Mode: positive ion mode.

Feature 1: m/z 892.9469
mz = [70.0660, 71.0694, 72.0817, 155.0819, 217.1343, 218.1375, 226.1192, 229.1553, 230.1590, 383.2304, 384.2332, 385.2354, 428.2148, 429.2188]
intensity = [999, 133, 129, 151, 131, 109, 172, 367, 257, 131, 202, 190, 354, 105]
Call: Small ions: 155.0819 C7H11N2O2+. No confident formula. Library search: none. Retention 659 s.

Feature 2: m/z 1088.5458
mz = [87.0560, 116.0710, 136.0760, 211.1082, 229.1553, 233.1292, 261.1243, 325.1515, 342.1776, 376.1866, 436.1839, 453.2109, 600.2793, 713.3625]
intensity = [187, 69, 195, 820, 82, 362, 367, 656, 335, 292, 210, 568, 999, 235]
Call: Tentative composition C53H74N11O14+. Retention 659 s.
Peaks: 87.0560 C3H7N2O+; 116.0710 C5H10NO2+; 136.0760 C8H10NO+; 211.1082 C10H15N2O3+; 229.1553 C11H21N2O3+; 233.1292 C13H17N2O2+; 261.1243 C14H17N2O3+; 376.1866 C17H24N6O4+•

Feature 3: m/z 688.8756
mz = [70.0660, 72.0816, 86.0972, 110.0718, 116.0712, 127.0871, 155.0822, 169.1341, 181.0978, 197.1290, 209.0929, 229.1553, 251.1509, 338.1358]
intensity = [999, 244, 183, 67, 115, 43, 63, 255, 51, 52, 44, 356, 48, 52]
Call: Small ions: 169.1341 C9H17N2O+, 155.0822 C7H11N2O2+, 116.0712 C5H10NO2+, 110.0718 C5H8N3+, 86.0972 C5H12N+. Often a marker: 86.0972 (leucine or isoleucine immonium); isomers are possible. No confident formula. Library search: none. Retention 660 s.

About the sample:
Sample origin: Pseudomonas frederiksbergensis
MS platform: Q Exactive
Preparation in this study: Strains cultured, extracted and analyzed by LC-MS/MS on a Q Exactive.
Strain: OS210
Study: Tiny Earth JGI strains Batch 1
